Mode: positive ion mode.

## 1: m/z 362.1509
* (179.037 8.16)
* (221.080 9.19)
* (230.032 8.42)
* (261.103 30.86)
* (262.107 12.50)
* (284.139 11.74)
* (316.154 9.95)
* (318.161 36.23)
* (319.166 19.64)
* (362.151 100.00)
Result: [M+H]+ of C18H20FN3O4; best candidate, uncertain: Levofloxacin, CC1COc2c(N3CCN(C)CC3)c(F)cc3c(=O)c(C(=O)O)cn1c23. Eluted at 158 s.

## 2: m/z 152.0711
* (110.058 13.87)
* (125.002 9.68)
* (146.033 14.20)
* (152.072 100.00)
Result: Best ion formula, uncertain: C8H10NO2+. Eluted at 101 s.

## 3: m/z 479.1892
* (151.073 36.43)
* (189.089 100.00) = C8H9N6+
* (190.095 17.22)
* (191.101 8.40)
* (207.098 34.62) = C7H15N2O5+
* (208.101 5.83)
* (247.128 7.45)
* (461.179 23.30) = C20H25N6O7+ (H2O lost)
* (477.173 6.17)
* (479.188 73.78) = C20H27N6O8+ precursor
Result: Best ion formula, uncertain: C20H27N6O8+. Eluted at 146 s.

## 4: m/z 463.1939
* (150.065 6.06)
* (174.078 5.47) = C8H8N5+
* (191.104 81.01)
* (192.105 7.79)
* (287.161 20.12)
* (288.166 4.10)
* (463.193 100.00) = C20H27N6O7+ precursor
Result: Tentatively abacavir 5'-glucuronide, Nc1nc(NC2CC2)c2ncn(C3C=CC(COC4OC(C(=O)O)C(O)C(O)C4O)C3)c2n1 or a related isomer (C20H26N6O7, [M+H]+). Class: Purine nucleosides. Eluted at 148 s.
Structure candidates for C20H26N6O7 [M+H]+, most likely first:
0.70 abacavir 5'-glucuronide, Nc1nc(NC2CC2)c2ncn(C3C=CC(COC4OC(C(=O)O)C(O)C(O)C4O)C3)c2n1
0.03 O=C(O)C1OC(Nc2nc(NC3CC3)c3ncn(C4C=CC(CO)C4)c3n2)C(O)C(O)C1O
0.27 none of these

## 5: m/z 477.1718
* (134.045 8.58) = C4H8NO4+
* (151.072 10.94)
* (189.086 69.09)
* (190.093 14.59) = C5H12N5O3+
* (191.068 11.16) = C7H7N6O+
* (191.103 98.49)
* (192.107 24.89)
* (301.138 12.88)
* (461.186 9.01)
* (477.173 100.00) = C20H25N6O8+ precursor
Result: Likely formula C20H24N6O8 ([M+H]+, ion C20H25N6O8+). Eluted at 143 s.
Structure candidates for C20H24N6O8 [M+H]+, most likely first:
0.15 Nc1nc(NC2CC2)c2ncn(C3C=CC(O)(COC4OC(C(=O)O)C(O)C(=O)C4O)C3)c2n1 (in silico)
0.85 none of these

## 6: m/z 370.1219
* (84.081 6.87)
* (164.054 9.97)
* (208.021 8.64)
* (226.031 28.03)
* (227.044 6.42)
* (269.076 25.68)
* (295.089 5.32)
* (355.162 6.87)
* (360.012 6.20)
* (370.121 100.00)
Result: The ion is C19H20N3O3S+. A better scan would help confirm this. Eluted at 158 s.

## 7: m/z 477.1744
* (101.060 13.22) = C5H9O2+
* (191.103 90.53)
* (192.106 10.85)
* (297.157 11.87) = C13H21N4O4+
* (301.147 21.02)
* (364.166 10.17) = C19H20N6O2+•
* (365.764 18.98)
* (435.003 11.87)
* (475.248 11.19)
* (477.173 100.00) = C20H25N6O8+ precursor
Result: Best ion formula, uncertain: C20H25N6O8+. A better scan would help confirm this. Eluted at 140 s.

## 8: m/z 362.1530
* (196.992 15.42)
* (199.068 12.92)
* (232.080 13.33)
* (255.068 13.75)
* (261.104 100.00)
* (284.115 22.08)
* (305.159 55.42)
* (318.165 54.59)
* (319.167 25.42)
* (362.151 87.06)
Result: [M+H]+ of C18H20FN3O4; best candidate, uncertain: Levofloxacin, CC1COc2c(N3CCN(C)CC3)c(F)cc3c(=O)c(C(=O)O)cn1c23. Eluted at 158 s.

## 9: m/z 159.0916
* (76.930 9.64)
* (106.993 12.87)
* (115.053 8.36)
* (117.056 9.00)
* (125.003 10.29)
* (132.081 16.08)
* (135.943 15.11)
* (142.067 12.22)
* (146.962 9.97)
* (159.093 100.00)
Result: The ion is C10H11N2+. A better scan would help confirm this. Eluted at 128 s.

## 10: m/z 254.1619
* (125.071 7.65) = C6H9N2O+
* (167.118 11.10) = C9H15N2O+ (C2H5N3O lost)
* (194.130 5.40) = C10H16N3O+ (CH4N2O lost)
* (195.114 79.98) = C10H15N2O2+ (CH5N3 lost)
* (196.115 9.10)
* (237.132 2.91)
* (254.161 100.00) = C11H20N5O2+ precursor
Result: Tentatively Verpacamide A, NC(N)=NCCCC1NC(=O)C2CCCN2C1=O or a related isomer (C11H19N5O2, [M+H]+). Class: Carboxylic acids and derivatives. Eluted at 91 s.
Structure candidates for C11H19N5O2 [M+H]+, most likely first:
0.59 Verpacamide A, NC(N)=NCCCC1NC(=O)C2CCCN2C1=O
0.41 none of these

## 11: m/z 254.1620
* (108.884 0.91)
* (125.071 4.97) = C6H9N2O+
* (154.070 0.91)
* (167.118 9.19) = C9H15N2O+ (C2H5N3O lost)
* (194.129 1.79) = C10H16N3O+ (CH4N2O lost)
* (195.114 43.31) = C10H15N2O2+ (CH5N3 lost)
* (196.114 3.48)
* (212.140 0.93)
* (237.132 2.28)
* (254.161 100.00) = C11H20N5O2+ precursor
Result: Tentatively Verpacamide A, NC(N)=NCCCC1NC(=O)C2CCCN2C1=O or a related isomer (C11H19N5O2, [M+H]+). Class: Carboxylic acids and derivatives. Eluted at 80 s.
Structure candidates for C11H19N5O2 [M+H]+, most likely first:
0.58 Verpacamide A, NC(N)=NCCCC1NC(=O)C2CCCN2C1=O
0.42 none of these

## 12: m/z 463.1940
* (150.065 4.30)
* (174.077 3.25)
* (191.104 71.09)
* (192.108 7.03)
* (287.162 17.99) = C14H19N6O+
* (288.166 2.89)
* (463.194 100.00) = C20H27N6O7+ precursor
Result: Tentatively abacavir 5'-glucuronide, Nc1nc(NC2CC2)c2ncn(C3C=CC(COC4OC(C(=O)O)C(O)C(O)C4O)C3)c2n1 or a related isomer (C20H26N6O7, [M+H]+). Class: Purine nucleosides. Eluted at 148 s.
Structure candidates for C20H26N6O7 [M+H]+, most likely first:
0.70 abacavir 5'-glucuronide, Nc1nc(NC2CC2)c2ncn(C3C=CC(COC4OC(C(=O)O)C(O)C(O)C4O)C3)c2n1
0.03 O=C(O)C1OC(Nc2nc(NC3CC3)c3ncn(C4C=CC(CO)C4)c3n2)C(O)C(O)C1O
0.27 none of these

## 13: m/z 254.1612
* (125.072 3.78) = C6H9N2O+
* (167.118 14.48) = C9H15N2O+ (C2H5N3O lost)
* (194.131 4.94)
* (195.113 67.09) = C10H15N2O2+ (CH5N3 lost)
* (196.117 12.11)
* (197.122 1.38)
* (237.143 1.87)
* (254.162 100.00) = C11H20N5O2+ precursor
Result: Tentatively Verpacamide A, NC(N)=NCCCC1NC(=O)C2CCCN2C1=O or a related isomer (C11H19N5O2, [M+H]+). Class: Carboxylic acids and derivatives. A better scan would help confirm this. Eluted at 80 s.
Structure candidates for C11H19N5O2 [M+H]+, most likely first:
0.65 Verpacamide A, NC(N)=NCCCC1NC(=O)C2CCCN2C1=O
0.35 none of these

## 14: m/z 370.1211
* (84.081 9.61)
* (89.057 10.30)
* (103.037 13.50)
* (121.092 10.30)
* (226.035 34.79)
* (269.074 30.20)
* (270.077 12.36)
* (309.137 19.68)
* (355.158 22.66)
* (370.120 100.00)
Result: Small ions: 84.081 C5H10N+. No formula scored well. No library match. Eluted at 157 s.

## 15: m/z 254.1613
* (125.072 6.73) = C6H9N2O+
* (167.119 14.71) = C9H15N2O+ (C2H5N3O lost)
* (194.126 6.43)
* (195.113 92.09) = C10H15N2O2+ (CH5N3 lost)
* (196.116 8.01)
* (237.135 3.31)
* (254.161 100.00) = C11H20N5O2+ precursor
Result: Tentatively Verpacamide A, NC(N)=NCCCC1NC(=O)C2CCCN2C1=O or a related isomer (C11H19N5O2, [M+H]+). Class: Carboxylic acids and derivatives. Eluted at 83 s.
Structure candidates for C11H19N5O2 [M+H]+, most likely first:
0.60 Verpacamide A, NC(N)=NCCCC1NC(=O)C2CCCN2C1=O
0.40 none of these

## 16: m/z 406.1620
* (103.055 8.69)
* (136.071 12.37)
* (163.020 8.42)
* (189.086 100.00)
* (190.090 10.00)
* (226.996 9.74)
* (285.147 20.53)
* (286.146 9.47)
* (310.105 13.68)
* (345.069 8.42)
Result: Best ion formula, uncertain: C22H25NNaO5+. Some main peaks are unassigned, so the spectrum may be mixed. Eluted at 141 s.

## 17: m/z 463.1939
* (150.065 4.19)
* (174.077 3.76)
* (191.105 69.09) = C8H11N6+
* (192.107 10.14)
* (287.161 18.33) = C14H19N6O+
* (288.164 3.14)
* (463.194 100.00) = C20H27N6O7+ precursor
Result: Tentatively abacavir 5'-glucuronide, Nc1nc(NC2CC2)c2ncn(C3C=CC(COC4OC(C(=O)O)C(O)C(O)C4O)C3)c2n1 or a related isomer (C20H26N6O7, [M+H]+). Class: Purine nucleosides. Eluted at 149 s.
Structure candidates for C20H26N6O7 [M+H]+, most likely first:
0.70 abacavir 5'-glucuronide, Nc1nc(NC2CC2)c2ncn(C3C=CC(COC4OC(C(=O)O)C(O)C(O)C4O)C3)c2n1
0.03 O=C(O)C1OC(Nc2nc(NC3CC3)c3ncn(C4C=CC(CO)C4)c3n2)C(O)C(O)C1O
0.27 none of these

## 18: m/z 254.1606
* (125.072 5.76) = C6H9N2O+
* (154.073 1.91)
* (167.118 14.22) = C9H15N2O+ (C2H5N3O lost)
* (194.131 3.33)
* (195.113 82.52) = C10H15N2O2+ (CH5N3 lost)
* (196.117 10.42)
* (237.137 2.33)
* (254.162 100.00) = C11H20N5O2+ precursor
Result: Tentatively Verpacamide A, NC(N)=NCCCC1NC(=O)C2CCCN2C1=O or a related isomer (C11H19N5O2, [M+H]+). Class: Carboxylic acids and derivatives. Eluted at 84 s.
Structure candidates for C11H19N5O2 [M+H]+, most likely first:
0.59 Verpacamide A, NC(N)=NCCCC1NC(=O)C2CCCN2C1=O
0.41 none of these

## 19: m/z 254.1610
* (125.071 6.12) = C6H9N2O+
* (167.118 9.01) = C9H15N2O+ (C2H5N3O lost)
* (194.130 5.82)
* (195.113 81.30) = C10H15N2O2+ (CH5N3 lost)
* (196.116 8.67)
* (237.135 5.09) = C11H17N4O2+ (NH3 lost)
* (254.161 100.00) = C11H20N5O2+ precursor
Result: Tentatively Verpacamide A, NC(N)=NCCCC1NC(=O)C2CCCN2C1=O or a related isomer (C11H19N5O2, [M+H]+). Class: Carboxylic acids and derivatives. Eluted at 85 s.
Structure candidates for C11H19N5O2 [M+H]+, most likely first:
0.60 Verpacamide A, NC(N)=NCCCC1NC(=O)C2CCCN2C1=O
0.40 none of these

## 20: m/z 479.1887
* (151.071 24.29) = C4H11N2O4+
* (189.088 100.00)
* (190.092 21.25)
* (191.104 38.45)
* (192.106 14.26)
* (207.101 30.08) = C10H13N3O2+•
* (461.178 35.60) = C20H25N6O7+ (H2O lost)
* (462.179 12.24)
* (477.173 66.41)
* (479.189 72.22) = C20H27N6O8+ precursor
Result: Best ion formula, uncertain: C20H27N6O8+. Eluted at 144 s.
Structure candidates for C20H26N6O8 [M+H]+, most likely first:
0.11 Nc1nc(NC2CC2)c2c(n1)n(C1C=CC(COC3OC(C(=O)O)C(O)C(O)C3O)C1)c[n+]2[O-] (in silico)
0.89 none of these

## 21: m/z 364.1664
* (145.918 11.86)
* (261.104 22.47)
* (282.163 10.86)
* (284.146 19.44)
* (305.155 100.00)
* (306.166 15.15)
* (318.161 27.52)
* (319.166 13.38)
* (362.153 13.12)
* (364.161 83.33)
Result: Best ion formula, uncertain: C21H22N3O3+. Eluted at 157 s.

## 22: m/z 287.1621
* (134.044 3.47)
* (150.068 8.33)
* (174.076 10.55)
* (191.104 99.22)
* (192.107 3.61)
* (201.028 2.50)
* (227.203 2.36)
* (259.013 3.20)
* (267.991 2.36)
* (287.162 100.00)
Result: No formula scored well. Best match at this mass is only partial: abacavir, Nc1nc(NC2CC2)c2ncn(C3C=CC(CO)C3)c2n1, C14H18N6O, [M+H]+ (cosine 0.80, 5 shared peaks). Eluted at 152 s.

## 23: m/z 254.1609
* (125.073 2.75)
* (126.076 1.57)
* (167.119 7.22) = C9H15N2O+ (C2H5N3O lost)
* (194.132 3.82)
* (195.113 51.56) = C10H15N2O2+ (CH5N3 lost)
* (196.118 7.86)
* (237.136 2.14) = C11H17N4O2+ (NH3 lost)
* (254.162 100.00) = C11H20N5O2+ precursor
Result: Likely formula C11H19N5O2 ([M+H]+, ion C11H20N5O2+). Class: Carboxylic acids and derivatives. A better scan would help confirm this. Eluted at 81 s.
Structure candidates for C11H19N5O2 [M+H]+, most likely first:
0.46 Verpacamide A, NC(N)=NCCCC1NC(=O)C2CCCN2C1=O
0.54 none of these

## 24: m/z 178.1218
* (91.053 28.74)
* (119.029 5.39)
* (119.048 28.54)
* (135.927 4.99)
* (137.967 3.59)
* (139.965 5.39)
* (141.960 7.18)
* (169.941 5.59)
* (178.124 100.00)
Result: The ion is C11H16NO+. A better scan would help confirm this. Eluted at 112 s.

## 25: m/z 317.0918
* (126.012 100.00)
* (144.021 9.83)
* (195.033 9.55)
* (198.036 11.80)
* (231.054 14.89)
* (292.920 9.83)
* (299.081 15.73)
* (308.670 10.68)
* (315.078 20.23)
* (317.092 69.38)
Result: Neutral losses: H2O to 299.081. Formula candidates: C11H17N4O5S+ (score 0.10, explains 68%). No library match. Eluted at 132 s.

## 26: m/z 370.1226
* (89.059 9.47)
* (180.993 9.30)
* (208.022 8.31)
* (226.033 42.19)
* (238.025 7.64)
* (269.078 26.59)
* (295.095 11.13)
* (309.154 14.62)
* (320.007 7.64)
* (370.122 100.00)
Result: The ion is C19H20N3O3S+. A better scan would help confirm this. Eluted at 157 s.

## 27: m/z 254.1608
* (125.071 4.87) = C6H9N2O+
* (167.119 14.90) = C9H15N2O+ (C2H5N3O lost)
* (168.122 1.57)
* (194.132 3.27)
* (195.113 70.90) = C10H15N2O2+ (CH5N3 lost)
* (196.115 12.01)
* (237.135 2.65)
* (254.161 100.00) = C11H20N5O2+ precursor
Result: Tentatively Verpacamide A, NC(N)=NCCCC1NC(=O)C2CCCN2C1=O or a related isomer (C11H19N5O2, [M+H]+). Class: Carboxylic acids and derivatives. Eluted at 88 s.
Structure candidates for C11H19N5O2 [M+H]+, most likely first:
0.59 Verpacamide A, NC(N)=NCCCC1NC(=O)C2CCCN2C1=O
0.41 none of these

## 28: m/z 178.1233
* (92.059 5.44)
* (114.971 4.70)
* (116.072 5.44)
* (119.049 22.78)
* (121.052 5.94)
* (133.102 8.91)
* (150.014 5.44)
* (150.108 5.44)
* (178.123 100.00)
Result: Best ion formula, uncertain: C11H16NO+. Eluted at 106 s.

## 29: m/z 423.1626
* (134.046 11.00)
* (141.071 5.08) = C11H9+
* (143.978 5.25)
* (151.072 52.98) = C4H11N2O4+
* (195.019 5.08)
* (247.134 27.93)
* (271.096 5.92)
* (359.223 7.95)
* (411.227 4.57)
* (423.163 100.00) = C17H23N6O7+ precursor
Result: Best ion formula, uncertain: C17H23N6O7+. Eluted at 130 s.
Structure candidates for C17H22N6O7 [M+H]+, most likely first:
0.13 Nc1nc(N)c2ncn(C3C=CC(COC4OC(C(=O)O)C(O)C(O)C4O)C3)c2n1 (in silico)
0.87 none of these

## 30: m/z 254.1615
* (125.072 7.83) = C6H9N2O+
* (167.117 7.51) = C9H15N2O+ (C2H5N3O lost)
* (168.119 2.53)
* (194.128 3.68)
* (195.113 92.38) = C10H15N2O2+ (CH5N3 lost)
* (196.113 9.21)
* (237.133 1.89)
* (254.162 100.00) = C11H20N5O2+ precursor
Result: Tentatively Verpacamide A, NC(N)=NCCCC1NC(=O)C2CCCN2C1=O or a related isomer (C11H19N5O2, [M+H]+). Class: Carboxylic acids and derivatives. Eluted at 82 s.
Structure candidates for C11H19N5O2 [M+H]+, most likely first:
0.59 Verpacamide A, NC(N)=NCCCC1NC(=O)C2CCCN2C1=O
0.41 none of these

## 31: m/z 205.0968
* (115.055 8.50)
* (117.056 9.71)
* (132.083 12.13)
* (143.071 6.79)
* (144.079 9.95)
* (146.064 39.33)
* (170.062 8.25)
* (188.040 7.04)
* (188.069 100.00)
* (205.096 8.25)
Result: The ion is C11H13N2O2+. A better scan would help confirm this. Eluted at 122 s.

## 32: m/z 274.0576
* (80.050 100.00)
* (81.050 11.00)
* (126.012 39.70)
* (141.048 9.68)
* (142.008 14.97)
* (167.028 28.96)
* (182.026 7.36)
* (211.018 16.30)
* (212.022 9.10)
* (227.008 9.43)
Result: Small ions: 80.050 C5H6N+. No formula scored well. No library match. Eluted at 145 s.

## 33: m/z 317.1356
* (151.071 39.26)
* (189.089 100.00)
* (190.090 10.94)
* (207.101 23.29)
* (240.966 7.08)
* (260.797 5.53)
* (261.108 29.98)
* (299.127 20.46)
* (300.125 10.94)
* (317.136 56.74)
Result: No formula scored well. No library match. Eluted at 151 s.

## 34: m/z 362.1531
* (189.067 10.23)
* (199.069 13.35)
* (203.196 12.21)
* (223.101 11.93)
* (261.100 85.79) = C14H15NO4+•
* (301.118 13.64) = C16H17N2O4+ (C2H4FN lost)
* (304.135 11.36) = C17H19FNO3+ (CH2N2O lost)
* (318.160 49.44)
* (330.177 10.80)
* (362.152 100.00) = C18H21FN3O4+ precursor
Result: [M+H]+ of C18H20FN3O4; best candidate, uncertain: Levofloxacin, CC1COc2c(N3CCN(C)CC3)c(F)cc3c(=O)c(C(=O)O)cn1c23. Class: Quinolines and derivatives. Eluted at 160 s.
Structure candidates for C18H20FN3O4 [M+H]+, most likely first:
0.58 Levofloxacin, CC1COc2c(N3CCN(C)CC3)c(F)cc3c(=O)c(C(=O)O)cn1c23
0.42 none of these

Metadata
Species: Homo sapiens
Acquired on: maXis impact HD
Preparation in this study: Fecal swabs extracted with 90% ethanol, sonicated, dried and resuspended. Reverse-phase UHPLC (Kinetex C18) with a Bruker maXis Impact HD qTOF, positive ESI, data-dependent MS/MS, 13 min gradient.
Material: stool (fecal swab)
Method: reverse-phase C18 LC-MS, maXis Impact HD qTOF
Extract: 90% ethanol-water
Study: American Gut Phase 1 - Metabolomics
